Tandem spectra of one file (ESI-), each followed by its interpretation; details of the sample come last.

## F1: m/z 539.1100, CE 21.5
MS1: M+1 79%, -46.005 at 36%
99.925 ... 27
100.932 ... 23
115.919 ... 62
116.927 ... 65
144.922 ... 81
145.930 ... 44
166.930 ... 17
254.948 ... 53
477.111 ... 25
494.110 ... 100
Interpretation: Reads as inorganic or metal-containing ion. (p = 0.80). Retention time: 1.3 min.

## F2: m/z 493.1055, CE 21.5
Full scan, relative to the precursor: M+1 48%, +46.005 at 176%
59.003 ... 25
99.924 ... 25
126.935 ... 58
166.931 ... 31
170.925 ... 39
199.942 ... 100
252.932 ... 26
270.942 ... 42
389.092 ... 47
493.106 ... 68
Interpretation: Reads as inorganic or metal-containing ion. (p = 0.65). Retention time: 1.5 min.

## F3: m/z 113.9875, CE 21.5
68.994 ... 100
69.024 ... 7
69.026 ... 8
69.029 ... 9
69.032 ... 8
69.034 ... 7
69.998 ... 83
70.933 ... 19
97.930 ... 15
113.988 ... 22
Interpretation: Mass differences fit CO2 to 69.998. Formula: undetermined. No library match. The spectrum may be mixed. Retention time: 6.1 min.

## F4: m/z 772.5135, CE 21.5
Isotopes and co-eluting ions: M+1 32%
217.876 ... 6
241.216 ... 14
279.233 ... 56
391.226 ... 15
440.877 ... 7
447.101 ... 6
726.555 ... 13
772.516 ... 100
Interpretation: C41H75NO10P-; most likely C41H76NO10P as [M-H]-. No structure assigned. Class: Glycerophospholipids. (p = 0.81). Retention time: 12.2 min.
Fragment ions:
- 772.516 = C41H75NO10P- (precursor)
- 391.226 = C19H36O6P-
- 279.233 = C18H31O2-

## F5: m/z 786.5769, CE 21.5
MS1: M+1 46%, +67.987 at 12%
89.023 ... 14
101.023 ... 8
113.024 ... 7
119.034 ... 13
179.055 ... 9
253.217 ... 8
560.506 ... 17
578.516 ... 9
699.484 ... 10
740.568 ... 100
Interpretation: C43H80NO11-; most likely C42H79NO9 as [M+HCOO]-. No structure assigned. Class: Sphingolipids. A better scan would help confirm this. (p = 0.87). Retention time: 12.6 min.
Fragment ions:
- 740.568 = C42H78NO9- (CH2O2 lost)
- 578.516 = C36H68NO4-
- 253.217 = C16H29O2-
- 179.055 = C6H11O6-
- 113.024 = C5H5O3-

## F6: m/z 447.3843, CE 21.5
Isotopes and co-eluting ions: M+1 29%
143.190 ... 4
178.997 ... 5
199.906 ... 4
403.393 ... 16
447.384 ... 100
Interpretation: Composition C29H51O3-; not identified further. Retention time: 14.2 min.

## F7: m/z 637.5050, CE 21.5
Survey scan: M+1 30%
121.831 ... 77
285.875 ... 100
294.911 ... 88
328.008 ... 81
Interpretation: Reads as inorganic or metal-containing ion. (p = 0.65). Retention time: 17.0 min.

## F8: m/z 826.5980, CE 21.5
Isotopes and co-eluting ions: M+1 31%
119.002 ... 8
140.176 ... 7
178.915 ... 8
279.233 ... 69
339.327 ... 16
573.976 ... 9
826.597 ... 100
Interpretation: C46H85NO9P-; most likely C46H86NO9P as [M-H]-. No structure assigned. A better scan would help confirm this. (p = 0.75). Retention time: 18.8 min.
Fragment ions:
- 826.597 = C46H85NO9P- (precursor)
- 339.327 = C22H43O2-
- 279.233 = C18H31O2-

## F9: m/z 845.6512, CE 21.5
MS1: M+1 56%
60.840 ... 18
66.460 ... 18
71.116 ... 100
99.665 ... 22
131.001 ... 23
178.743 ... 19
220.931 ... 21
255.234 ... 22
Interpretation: Ion formula probably C51H89O9-. Much of the strong signal is not assigned to this ion. Retention time: 23.2 min.

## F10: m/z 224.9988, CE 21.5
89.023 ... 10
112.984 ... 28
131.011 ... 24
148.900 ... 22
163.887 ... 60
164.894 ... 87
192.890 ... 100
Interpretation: Reads as inorganic or metal-containing ion. (p = 0.65) The spectrum may be mixed. Retention time: 26.6 min.

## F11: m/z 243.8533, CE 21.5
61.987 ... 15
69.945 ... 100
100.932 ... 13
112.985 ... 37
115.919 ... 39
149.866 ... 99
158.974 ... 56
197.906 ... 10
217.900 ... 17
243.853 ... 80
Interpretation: Reads as inorganic or metal-containing ion. (p = 0.80) The spectrum may be mixed. Retention time: 31.7 min.

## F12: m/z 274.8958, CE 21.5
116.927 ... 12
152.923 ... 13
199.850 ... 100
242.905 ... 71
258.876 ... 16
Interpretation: Reads as inorganic or metal-containing ion. (p = 0.80). Retention time: 32.3 min.

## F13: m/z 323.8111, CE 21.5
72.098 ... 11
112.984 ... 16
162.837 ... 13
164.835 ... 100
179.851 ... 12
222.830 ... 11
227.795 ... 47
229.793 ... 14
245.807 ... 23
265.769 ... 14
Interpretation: Reads as inorganic or metal-containing ion. (p = 0.80). Retention time: 32.5 min.

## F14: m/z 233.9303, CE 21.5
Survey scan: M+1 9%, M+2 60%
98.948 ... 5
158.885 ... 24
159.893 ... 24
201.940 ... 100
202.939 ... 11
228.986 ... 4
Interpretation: Reads as inorganic or metal-containing ion. (p = 0.80). Retention time: 32.7 min.

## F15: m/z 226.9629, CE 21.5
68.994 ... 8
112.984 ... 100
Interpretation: Reads as inorganic or metal-containing ion. (p = 0.80) The spectrum may be mixed. Retention time: 33.0 min.

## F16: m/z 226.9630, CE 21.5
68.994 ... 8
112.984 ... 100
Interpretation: Reads as inorganic or metal-containing ion. (p = 0.80) The spectrum may be mixed. Retention time: 33.8 min.

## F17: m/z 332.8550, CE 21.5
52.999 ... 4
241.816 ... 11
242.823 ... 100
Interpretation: Reads as inorganic or metal-containing ion. (p = 0.65). Retention time: 34.0 min.

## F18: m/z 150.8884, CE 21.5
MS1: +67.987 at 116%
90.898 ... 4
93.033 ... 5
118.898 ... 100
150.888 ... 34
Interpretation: Reads as inorganic or metal-containing ion. (p = 0.65). Retention time: 34.7 min.

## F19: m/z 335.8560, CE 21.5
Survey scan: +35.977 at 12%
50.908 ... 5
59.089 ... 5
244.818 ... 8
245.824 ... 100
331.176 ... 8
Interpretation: Reads as inorganic or metal-containing ion. (p = 0.65). Retention time: 34.8 min.

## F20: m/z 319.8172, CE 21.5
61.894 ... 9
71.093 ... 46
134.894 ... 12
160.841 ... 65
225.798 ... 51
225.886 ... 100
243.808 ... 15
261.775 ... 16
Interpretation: Reads as inorganic or metal-containing ion. (p = 0.80). Retention time: 34.8 min.

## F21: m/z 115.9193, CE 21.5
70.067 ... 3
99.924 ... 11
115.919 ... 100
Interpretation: Reads as inorganic or metal-containing ion. (p = 0.80). Retention time: 39.7 min.

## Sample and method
Source: Solanum lycopersicum
Acquired on: Thermo Q Exactive Plus Orbitrap
Preparation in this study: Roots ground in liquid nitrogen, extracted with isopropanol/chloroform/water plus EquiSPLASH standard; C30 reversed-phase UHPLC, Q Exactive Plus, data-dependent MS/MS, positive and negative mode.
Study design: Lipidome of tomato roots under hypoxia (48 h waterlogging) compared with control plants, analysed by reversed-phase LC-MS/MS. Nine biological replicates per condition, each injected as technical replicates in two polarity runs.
Strain: Moneymaker
Material: roots
Treatment: hypoxia (48 h waterlogging)
Method: C30 reversed phase, negative mode
Extract: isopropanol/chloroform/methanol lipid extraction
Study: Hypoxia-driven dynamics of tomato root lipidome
